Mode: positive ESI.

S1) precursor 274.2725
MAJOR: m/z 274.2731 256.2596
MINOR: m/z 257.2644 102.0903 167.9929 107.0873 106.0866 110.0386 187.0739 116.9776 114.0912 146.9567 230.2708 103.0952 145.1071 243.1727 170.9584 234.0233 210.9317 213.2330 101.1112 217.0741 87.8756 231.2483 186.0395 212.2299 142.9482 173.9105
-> Tentative composition C16H36NO2+. tR 6.0 min.

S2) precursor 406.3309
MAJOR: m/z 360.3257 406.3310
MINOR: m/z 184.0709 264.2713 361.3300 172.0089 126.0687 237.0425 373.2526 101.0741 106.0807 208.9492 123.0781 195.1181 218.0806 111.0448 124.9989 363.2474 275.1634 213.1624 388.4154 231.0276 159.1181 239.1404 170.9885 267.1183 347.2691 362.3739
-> Tentative composition C25H44NO3+. Estimated probability 0.86. tR 2.9 min.
Fragment ions: m/z 111.0448 C6H7O2+; m/z 213.1624 C16H21+ loss of C9H23NO3; m/z 360.3257 C24H42NO+ loss of CH2O2; m/z 406.3310 C25H44NO3+ precursor

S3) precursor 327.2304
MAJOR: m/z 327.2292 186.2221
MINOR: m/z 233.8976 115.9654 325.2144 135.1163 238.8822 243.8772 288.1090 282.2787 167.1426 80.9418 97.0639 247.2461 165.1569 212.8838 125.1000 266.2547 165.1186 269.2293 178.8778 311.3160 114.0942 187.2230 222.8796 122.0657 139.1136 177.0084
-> Tentative composition C22H31O2+. tR 14.6 min.

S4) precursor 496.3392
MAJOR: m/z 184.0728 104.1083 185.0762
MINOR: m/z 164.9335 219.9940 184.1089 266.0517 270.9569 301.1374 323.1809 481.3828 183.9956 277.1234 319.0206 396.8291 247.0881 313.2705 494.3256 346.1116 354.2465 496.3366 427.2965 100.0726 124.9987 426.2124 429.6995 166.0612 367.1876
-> Tentative composition C24H51NO7P+. tR 6.3 min.

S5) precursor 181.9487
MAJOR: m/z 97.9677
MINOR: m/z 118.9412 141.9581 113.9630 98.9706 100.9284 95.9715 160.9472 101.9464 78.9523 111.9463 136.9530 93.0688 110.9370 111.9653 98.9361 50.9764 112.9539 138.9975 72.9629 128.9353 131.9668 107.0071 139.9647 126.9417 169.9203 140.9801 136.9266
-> Reads as inorganic or metal-containing ion. A better scan would help confirm this. Estimated probability 0.77. tR 12.9 min.

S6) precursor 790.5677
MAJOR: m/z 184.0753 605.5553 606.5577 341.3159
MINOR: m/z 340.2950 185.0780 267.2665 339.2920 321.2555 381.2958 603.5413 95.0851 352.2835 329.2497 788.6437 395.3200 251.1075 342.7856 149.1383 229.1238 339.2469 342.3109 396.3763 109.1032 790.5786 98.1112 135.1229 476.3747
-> Fragments with one fitting formula: 149.1383 C5H17N4O+, 95.0851 C7H11+. tR 15.0 min.

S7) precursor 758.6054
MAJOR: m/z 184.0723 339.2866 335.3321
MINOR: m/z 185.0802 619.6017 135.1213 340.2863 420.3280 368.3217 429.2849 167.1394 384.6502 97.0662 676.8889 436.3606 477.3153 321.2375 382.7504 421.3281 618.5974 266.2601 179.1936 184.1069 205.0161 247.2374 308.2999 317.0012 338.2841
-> Tentative composition C43H85NO7P+. Likely class: Glycerophospholipids. Estimated probability 0.70. tR 3.0 min.
Fragment ions: m/z 184.0723 C5H15NO4P+; m/z 185.0802 C9H13O4+; m/z 335.3321 C23H43O+; m/z 338.2841 C24H36N+; m/z 339.2866 C21H39O3+; m/z 340.2863 C20H38NO3+; m/z 421.3281 C26H45O4+; m/z 618.5974 C37H81NO3P+ loss of C6H4O4; m/z 619.6017 C41H79O3+ loss of C2H6NO4P

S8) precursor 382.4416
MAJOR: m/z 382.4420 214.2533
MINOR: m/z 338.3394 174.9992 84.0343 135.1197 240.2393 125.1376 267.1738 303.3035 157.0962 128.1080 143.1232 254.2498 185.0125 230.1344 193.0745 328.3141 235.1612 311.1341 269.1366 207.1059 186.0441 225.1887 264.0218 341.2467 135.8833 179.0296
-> Fragments with one fitting formula: 128.1080 C7H14NO+. tR 19.0 min.

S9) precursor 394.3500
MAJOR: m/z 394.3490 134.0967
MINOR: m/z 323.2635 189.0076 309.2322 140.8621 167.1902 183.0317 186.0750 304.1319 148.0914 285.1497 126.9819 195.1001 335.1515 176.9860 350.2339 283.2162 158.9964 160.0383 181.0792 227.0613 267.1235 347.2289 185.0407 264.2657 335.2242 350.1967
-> Fragments with one fitting formula: 134.0967 C9H12N+. tR 3.1 min.

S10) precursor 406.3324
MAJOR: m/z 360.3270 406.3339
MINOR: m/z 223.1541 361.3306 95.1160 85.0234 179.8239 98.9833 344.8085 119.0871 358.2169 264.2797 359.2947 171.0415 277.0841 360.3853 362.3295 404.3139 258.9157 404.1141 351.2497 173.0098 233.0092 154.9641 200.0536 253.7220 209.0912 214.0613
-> Tentative composition C25H44NO3+. Estimated probability 0.61. tR 18.9 min.
Fragment ions: m/z 359.2947 C24H39O2+ loss of CH5NO; m/z 360.3270 C24H42NO+ loss of CH2O2; m/z 406.3339 C25H44NO3+ precursor

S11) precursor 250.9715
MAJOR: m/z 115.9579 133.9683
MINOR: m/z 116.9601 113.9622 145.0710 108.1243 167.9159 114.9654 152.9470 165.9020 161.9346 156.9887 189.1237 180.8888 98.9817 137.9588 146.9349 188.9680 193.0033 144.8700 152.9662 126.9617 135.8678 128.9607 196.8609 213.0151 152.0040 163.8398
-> Formula candidates: C3H9O9P2+ (score 0.08, explains 37%). tR 4.7 min.

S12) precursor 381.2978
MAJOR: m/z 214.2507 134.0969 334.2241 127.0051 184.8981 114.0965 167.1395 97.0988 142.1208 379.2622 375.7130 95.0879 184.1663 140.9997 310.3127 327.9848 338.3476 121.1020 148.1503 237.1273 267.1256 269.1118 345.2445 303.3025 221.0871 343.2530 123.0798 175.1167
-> Fragments with one fitting formula: 134.0969 C9H12N+, 121.1020 C9H13+. tR 2.9 min.

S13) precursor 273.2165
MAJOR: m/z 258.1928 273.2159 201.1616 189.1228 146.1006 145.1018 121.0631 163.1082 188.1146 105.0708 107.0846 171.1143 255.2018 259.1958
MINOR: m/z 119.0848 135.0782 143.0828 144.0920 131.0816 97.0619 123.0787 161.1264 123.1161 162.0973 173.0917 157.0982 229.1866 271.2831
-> Unassigned. tR 6.8 min.

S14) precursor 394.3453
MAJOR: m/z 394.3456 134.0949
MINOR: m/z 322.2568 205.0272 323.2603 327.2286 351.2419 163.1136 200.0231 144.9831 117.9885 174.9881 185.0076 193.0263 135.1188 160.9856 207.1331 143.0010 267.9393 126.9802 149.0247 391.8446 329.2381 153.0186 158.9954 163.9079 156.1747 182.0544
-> Tentative composition C28H44N+. This spectrum alone may not be enough to confirm it. tR 11.1 min.

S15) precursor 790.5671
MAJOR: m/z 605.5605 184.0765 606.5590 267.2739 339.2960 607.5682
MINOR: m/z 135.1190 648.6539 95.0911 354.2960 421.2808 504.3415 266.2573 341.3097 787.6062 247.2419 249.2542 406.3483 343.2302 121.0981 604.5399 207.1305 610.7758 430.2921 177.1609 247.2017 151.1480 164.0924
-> Fragments with one fitting formula: 151.1480 C11H19+. tR 10.9 min.

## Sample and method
Instrument: maXis
Run type: blank
Method: organic extract, maXis
Study: Human dataset
Tags: Human, Gastrointestinal tract
